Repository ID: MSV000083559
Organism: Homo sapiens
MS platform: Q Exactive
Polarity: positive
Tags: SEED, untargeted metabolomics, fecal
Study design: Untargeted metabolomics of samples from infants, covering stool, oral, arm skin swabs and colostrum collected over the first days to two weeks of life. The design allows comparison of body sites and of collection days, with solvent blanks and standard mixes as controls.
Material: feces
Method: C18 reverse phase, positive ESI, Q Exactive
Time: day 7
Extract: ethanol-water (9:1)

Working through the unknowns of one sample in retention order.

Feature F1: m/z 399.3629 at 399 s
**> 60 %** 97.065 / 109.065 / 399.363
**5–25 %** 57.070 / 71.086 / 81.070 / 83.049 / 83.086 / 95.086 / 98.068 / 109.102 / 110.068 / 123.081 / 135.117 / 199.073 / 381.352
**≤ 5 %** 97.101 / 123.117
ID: Losses from the precursor: H2O to 381.352. Main product ions: 381.352 C28H45+, 123.081 C8H11O+, 109.065 C7H9O+, 97.065 C6H9O+, 83.049 C5H7O+, 57.070 C4H9+. [M+H]+ of C28H46O; best candidate, uncertain: campest-4-en-3-one, CC(C)C(C)CCC(C)C1CCC2C3CCC4=CC(=O)CCC4(C)C3CCC12C. Likely class: Steroids and steroid derivatives. Confidence 0.69.
Chance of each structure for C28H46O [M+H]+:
- campest-4-en-3-one, CC(C)C(C)CCC(C)C1CCC2C3CCC4=CC(=O)CCC4(C)C3CCC12C 69%
- CCC(C)CCCC(C)C1CCC2C3CCC4=CC(=O)CCC4(C)C3CCC12C 3%
- something else 28%

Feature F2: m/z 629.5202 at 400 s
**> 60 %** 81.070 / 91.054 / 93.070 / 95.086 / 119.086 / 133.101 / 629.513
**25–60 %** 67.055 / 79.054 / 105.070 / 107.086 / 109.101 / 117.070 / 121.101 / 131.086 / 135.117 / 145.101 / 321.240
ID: Small ions: 133.101 C10H13+, 131.086 C10H11+, 119.086 C9H11+, 107.086 C8H11+, 95.086 C7H11+, 93.070 C7H9+, 91.054 C7H7+, 81.070 C6H9+.

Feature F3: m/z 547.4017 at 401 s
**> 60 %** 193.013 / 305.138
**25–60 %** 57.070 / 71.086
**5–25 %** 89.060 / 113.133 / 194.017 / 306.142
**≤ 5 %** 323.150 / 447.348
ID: Main product ions: 305.138 C17H21O5+, 193.013 C9H5O5+, 71.086 C5H11+, 57.070 C4H9+. Likely formula C33H54O6 ([M+H]+, ion C33H55O6+). Likely class: Benzene and substituted derivatives. Confidence 0.99.
Chance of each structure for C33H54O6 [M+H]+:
- Tris(2-ethylhexyl)trimellitate, CCCCC(CC)COC(=O)c1ccc(C(=O)OCC(CC)CCCC)c(C(=O)OCC(CC)CCCC)c1 30%
- tris(6-methylheptyl) benzene-1,2,4-tricarboxylate, CC(C)CCCCCOC(=O)c1ccc(C(=O)OCCCCCC(C)C)c(C(=O)OCCCCCC(C)C)c1 12%
- trioctyl benzene-1,2,4-tricarboxylate, CCCCCCCCOC(=O)c1ccc(C(=O)OCCCCCCCC)c(C(=O)OCCCCCCCC)c1 11%
- tris(2-ethylhexyl) benzene-1,2,3-tricarboxylate, CCCCC(CC)COC(=O)c1cccc(C(=O)OCC(CC)CCCC)c1C(=O)OCC(CC)CCCC 4%
- tris(6-methylheptyl) benzene-1,2,3-tricarboxylate, CC(C)CCCCCOC(=O)c1cccc(C(=O)OCCCCCC(C)C)c1C(=O)OCCCCCC(C)C 4%
- something else 39%

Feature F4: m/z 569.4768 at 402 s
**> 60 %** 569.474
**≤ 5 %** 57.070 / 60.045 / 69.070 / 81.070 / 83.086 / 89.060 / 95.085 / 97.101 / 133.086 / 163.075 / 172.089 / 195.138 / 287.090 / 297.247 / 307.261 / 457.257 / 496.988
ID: Best ion formula, uncertain: C32H66NaO6+. This ion alone may not settle the call.

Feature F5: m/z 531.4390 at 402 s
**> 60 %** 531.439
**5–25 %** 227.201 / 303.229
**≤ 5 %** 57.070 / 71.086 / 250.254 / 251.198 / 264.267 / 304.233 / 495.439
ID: Small ions: 57.070 C4H9+. Tentative formulas, best first: C32H60NaO4+ 0.12; C29H59N2O6+ 0.09.

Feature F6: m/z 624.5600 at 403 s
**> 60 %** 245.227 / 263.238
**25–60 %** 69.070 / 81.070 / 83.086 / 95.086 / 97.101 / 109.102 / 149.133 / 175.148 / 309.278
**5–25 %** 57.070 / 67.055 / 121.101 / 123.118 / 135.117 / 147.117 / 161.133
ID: Fragment formulas: 263.238 C18H31O+, 245.227 C18H29+, 109.102 C8H13+, 97.101 C7H13+, 95.086 C7H11+, 81.070 C6H9+. Likely formula C38H70O5 ([M+NH4]+, ion C38H74NO5+). Confidence 0.75.
Chance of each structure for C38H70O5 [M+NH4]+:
- CCCCCCC(O)CC=CCCCCCCCC(=O)OC(CC=CCCCCCCCC(=O)OCC)CCCCCC (in silico) 6%
- 12-(14-hydroxyicos-11-enoyloxy)octadec-9-enoic acid, CCCCCCC(O)CC=CCCCCCCCCCC(=O)OC(CC=CCCCCCCCC(=O)O)CCCCCC 6%
- something else 88%

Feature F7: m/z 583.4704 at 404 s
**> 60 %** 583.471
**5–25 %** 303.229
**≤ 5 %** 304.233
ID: Composition C36H64NaO4+; not identified further. Confidence 0.95.

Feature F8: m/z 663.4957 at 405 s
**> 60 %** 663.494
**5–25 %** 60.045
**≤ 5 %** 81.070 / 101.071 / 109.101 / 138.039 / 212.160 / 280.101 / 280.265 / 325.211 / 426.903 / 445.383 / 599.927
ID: Small ions: 109.101 C8H13+, 101.071 C4H9N2O+, 81.070 C6H9+, 60.045 C2H6NO+.

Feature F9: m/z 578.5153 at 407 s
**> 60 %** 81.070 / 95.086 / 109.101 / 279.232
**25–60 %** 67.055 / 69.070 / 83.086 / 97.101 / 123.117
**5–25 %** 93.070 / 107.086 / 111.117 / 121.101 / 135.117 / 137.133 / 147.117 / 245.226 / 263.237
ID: Fragments: 279.232 C18H31O2+, 109.101 C8H13+, 95.086 C7H11+, 81.070 C6H9+. Best ion formula, uncertain: C36H68NO4+. Confidence 0.59.
Chance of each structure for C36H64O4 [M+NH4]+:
- 12-[(9Z,12Z)-octadeca-9,12-dienoyl]oxyoctadec-9-enoic acid, CCCCCC=CCC=CCCCCCCCC(=O)OC(CC=CCCCCCCCC(=O)O)CCCCCC 11%
- CCCCCC=CCC=CCCCCCCCC(=O)OC(=O)CCCCCCCC=CCC(O)CCCCCC 6%
- FAHFA 36:3, CCCCCC=CCC=CCCCCCCCC(=O)OC(C=CCCCCCCCC)CCCCCCC(=O)O 3%
- something else 80%

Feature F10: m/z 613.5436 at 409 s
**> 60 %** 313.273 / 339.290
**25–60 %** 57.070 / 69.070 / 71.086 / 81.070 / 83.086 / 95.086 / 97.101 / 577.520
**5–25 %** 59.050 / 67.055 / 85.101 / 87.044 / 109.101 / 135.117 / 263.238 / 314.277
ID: Losses from the precursor: 2 H2O to 577.520. Best ion formula, uncertain: C37H73O6+. This ion alone may not settle the call. Confidence 0.79.

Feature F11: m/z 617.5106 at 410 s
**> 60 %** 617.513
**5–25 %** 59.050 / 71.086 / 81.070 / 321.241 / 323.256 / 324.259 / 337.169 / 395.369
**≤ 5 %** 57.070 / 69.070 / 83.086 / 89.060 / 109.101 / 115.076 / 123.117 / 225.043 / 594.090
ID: Best ion formula, uncertain: C37H70NaO5+.

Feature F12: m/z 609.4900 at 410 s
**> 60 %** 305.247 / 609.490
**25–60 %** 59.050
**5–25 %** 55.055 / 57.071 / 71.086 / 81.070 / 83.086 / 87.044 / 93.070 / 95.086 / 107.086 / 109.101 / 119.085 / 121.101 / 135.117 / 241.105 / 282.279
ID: Possibly a dimer of the ion at 305.247. Small ions: 109.101 C8H13+, 107.086 C8H11+, 95.086 C7H11+, 93.070 C7H9+, 83.086 C6H11+, 81.070 C6H9+, 59.050 C3H7O+, 57.071 C4H9+. Tentative formulas, best first: C40H65O4+ 0.35.

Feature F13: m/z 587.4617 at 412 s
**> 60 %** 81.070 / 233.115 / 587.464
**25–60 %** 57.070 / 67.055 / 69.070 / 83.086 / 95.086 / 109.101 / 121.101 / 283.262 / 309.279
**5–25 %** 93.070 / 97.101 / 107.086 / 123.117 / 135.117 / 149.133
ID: Small ions: 121.101 C9H13+, 109.101 C8H13+, 95.086 C7H11+, 83.086 C6H11+, 81.070 C6H9+, 69.070 C5H9+, 67.055 C5H7+, 57.070 C4H9+.

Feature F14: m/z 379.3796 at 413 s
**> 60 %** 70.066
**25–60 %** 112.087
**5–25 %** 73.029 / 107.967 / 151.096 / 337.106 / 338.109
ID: Small ions: 73.029 C3H5O2+, 70.066 C4H8N+.

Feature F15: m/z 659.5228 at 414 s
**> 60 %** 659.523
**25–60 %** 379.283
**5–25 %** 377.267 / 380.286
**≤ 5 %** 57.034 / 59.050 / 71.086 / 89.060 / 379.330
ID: Best ion formula, uncertain: C39H72NaO6+.

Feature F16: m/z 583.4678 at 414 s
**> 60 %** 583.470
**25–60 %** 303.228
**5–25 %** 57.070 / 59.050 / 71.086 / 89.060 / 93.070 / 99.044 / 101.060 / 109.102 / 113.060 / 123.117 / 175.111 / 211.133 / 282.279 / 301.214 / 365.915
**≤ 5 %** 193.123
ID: Best ion formula, uncertain: C36H64NaO4+. A better scan would help confirm this. Confidence 0.77.

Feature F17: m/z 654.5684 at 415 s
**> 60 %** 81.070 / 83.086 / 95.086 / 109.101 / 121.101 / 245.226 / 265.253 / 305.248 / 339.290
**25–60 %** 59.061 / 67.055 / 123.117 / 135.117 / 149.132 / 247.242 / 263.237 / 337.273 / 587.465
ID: Fragment formulas: 339.290 C21H39O3+, 265.253 C18H33O+, 95.086 C7H11+. Best ion formula, uncertain: C39H76NO6+.

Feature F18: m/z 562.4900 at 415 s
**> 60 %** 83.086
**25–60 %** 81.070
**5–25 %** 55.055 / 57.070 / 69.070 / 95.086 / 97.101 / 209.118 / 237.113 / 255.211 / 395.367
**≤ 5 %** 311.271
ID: Small ions: 97.101 C7H13+, 95.086 C7H11+, 83.086 C6H11+, 81.070 C6H9+, 69.070 C5H9+, 57.070 C4H9+, 55.055 C4H7+.

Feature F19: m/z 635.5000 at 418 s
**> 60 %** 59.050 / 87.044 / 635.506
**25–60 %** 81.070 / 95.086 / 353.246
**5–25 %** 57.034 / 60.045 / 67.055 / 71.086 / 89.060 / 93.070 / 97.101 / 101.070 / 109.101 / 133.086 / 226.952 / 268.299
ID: Best ion formula, uncertain: C40H68NaO4+.

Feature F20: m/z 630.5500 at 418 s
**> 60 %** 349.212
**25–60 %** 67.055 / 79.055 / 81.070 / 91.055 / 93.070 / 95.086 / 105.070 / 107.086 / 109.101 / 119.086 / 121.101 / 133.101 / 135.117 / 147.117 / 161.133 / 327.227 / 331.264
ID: Peaks explained: 95.086 C7H11+, 81.070 C6H9+, 67.055 C5H7+. Composition C40H72NO4+; not identified further. Confidence 0.91.

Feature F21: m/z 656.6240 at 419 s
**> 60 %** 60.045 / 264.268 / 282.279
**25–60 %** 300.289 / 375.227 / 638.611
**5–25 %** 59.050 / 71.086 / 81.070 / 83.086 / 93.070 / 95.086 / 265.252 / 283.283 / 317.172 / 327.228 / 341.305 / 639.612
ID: Main product ions: 638.611 C40H80NO4+, 282.279 C18H36NO+, 264.268 C18H34N+, 60.045 C2H6NO+. A weak lead: Cer 40:0;O4, C40H81NO5, [M+H]+. Confidence 0.56.

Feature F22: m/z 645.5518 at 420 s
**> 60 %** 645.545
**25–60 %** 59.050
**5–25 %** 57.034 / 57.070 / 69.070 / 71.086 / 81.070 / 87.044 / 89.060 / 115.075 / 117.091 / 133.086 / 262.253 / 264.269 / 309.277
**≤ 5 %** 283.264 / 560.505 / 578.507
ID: Small ions: 89.060 C4H9O2+, 87.044 C4H7O2+, 81.070 C6H9+, 71.086 C5H11+, 69.070 C5H9+, 59.050 C3H7O+, 57.070 C4H9+, 57.034 C3H5O+.

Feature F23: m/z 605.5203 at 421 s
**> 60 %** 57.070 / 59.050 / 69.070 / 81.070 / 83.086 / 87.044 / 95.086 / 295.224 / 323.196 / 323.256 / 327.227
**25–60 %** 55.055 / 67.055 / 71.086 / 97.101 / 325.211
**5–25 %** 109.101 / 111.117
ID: Small ions: 95.086 C7H11+, 87.044 C4H7O2+, 83.086 C6H11+, 81.070 C6H9+, 71.086 C5H11+, 69.070 C5H9+, 59.050 C3H7O+, 57.070 C4H9+.

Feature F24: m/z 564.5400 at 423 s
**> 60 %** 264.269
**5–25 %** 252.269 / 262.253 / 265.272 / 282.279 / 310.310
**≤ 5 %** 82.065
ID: Peaks explained: 282.279 C18H36NO+, 264.269 C18H34N+, 262.253 C18H32N+, 252.269 C17H34N+. Likely formula C36H69NO3 ([M+H]+, ion C36H70NO3+). Likely class: Sphingolipids. Confidence 0.90.

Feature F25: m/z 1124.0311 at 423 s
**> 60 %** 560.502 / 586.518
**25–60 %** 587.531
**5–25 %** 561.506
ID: Best ion formula, uncertain: C72H135N2O6+. This ion alone may not settle the call. Some main peaks are unassigned, so the spectrum may be mixed.
